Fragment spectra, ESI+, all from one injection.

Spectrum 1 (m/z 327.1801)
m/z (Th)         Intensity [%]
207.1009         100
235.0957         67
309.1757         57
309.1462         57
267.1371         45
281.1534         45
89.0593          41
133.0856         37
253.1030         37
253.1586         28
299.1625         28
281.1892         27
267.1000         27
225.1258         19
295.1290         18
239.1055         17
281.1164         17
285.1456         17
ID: Ion formula probably C17H27O6+. This scan alone may not settle the call. tR 463 s.

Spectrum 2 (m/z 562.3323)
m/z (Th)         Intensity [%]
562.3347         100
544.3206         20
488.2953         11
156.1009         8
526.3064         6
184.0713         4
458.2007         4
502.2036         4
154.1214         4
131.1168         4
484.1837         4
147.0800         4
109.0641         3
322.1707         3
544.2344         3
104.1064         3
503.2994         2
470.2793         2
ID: Precursor loses H2O to 544.3206. Low-mass fragments fit 156.1009 C8H14NO2+, 109.0641 C7H9O+, 104.1064 C5H14NO+. No formula scored well. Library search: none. tR 406 s.

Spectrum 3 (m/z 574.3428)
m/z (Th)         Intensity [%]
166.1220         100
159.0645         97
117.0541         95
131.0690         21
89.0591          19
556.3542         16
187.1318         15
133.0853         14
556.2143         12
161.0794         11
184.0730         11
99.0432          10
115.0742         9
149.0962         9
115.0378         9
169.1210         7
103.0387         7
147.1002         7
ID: The ion is C25H52NO13+. This scan alone may not settle the call. tR 339 s.

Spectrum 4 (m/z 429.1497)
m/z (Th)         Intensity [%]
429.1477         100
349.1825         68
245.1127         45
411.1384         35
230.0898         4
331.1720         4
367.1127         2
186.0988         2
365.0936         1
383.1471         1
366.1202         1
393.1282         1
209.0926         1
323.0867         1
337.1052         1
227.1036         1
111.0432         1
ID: Precursor loses H2O to 411.1384, HPO3 to 349.1825. Likely formula C14H31O11P ([M+Na]+, ion C14H31NaO11P+). tR 139 s.
Ranked candidates for C14H31O11P [M+Na]+: O=P(O)(O)OCCOCCOCCOCCOCCOCCOCCO (in silico), p=0.23 | not listed, p=0.77

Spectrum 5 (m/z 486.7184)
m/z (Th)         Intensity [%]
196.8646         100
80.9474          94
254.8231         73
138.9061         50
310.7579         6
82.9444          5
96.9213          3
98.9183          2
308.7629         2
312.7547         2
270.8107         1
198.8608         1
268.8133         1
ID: Reads as inorganic or metal-containing ion. tR 36 s.

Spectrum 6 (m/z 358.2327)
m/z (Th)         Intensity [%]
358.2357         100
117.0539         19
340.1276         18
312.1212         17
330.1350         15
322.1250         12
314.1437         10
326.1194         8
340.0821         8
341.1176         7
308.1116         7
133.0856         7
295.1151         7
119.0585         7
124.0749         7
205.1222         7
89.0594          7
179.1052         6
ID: Low-mass fragments fit 133.0856 C6H13O3+, 124.0749 C7H10NO+, 117.0539 C5H9O3+. Commonly read as 133.0856 (polyethylene glycol unit), though other structures fit. No formula scored well. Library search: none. tR 204 s.

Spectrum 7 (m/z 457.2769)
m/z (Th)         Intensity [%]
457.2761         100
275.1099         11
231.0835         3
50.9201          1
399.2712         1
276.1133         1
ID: Fragments: 275.1099 C10H20NaO7+, 231.0835 C8H16NaO6+. [M+Na]+ of C22H42O8; a weak lead is CCCCCCCCCCCC(=O)OCCOCCOCCOCCOCC(=O)O or something close to it. tR 585 s.
Ranked candidates for C22H42O8 [M+Na]+: CCCCCCCCCCCC(=O)OCCOCCOCCOCCOCC(=O)O, p=0.70 | not listed, p=0.30

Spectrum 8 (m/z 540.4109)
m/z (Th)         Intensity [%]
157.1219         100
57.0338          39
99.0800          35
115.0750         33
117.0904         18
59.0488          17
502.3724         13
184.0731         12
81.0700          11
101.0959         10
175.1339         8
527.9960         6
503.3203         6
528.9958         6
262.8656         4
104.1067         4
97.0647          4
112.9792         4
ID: Likely formula C27H54O9 ([M+NH4]+, ion C27H58NO9+). Likely class: Organooxygen compounds. tR 551 s.
Ranked candidates for C27H54O9 [M+NH4]+: C=CCOCC(C)OCC(C)OCC(C)OCC(C)OCC(C)OCC(C)OCC(C)OCC(C)O (in silico), p=0.19 | C=CCOC(C)COC(C)COC(C)COC(C)COC(C)COC(C)COC(C)COC(C)CO (in silico), p=0.03 | not listed, p=0.78

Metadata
Source given for the study: environmental samples
Acquired on: LTQ Orbitrap Elite
Study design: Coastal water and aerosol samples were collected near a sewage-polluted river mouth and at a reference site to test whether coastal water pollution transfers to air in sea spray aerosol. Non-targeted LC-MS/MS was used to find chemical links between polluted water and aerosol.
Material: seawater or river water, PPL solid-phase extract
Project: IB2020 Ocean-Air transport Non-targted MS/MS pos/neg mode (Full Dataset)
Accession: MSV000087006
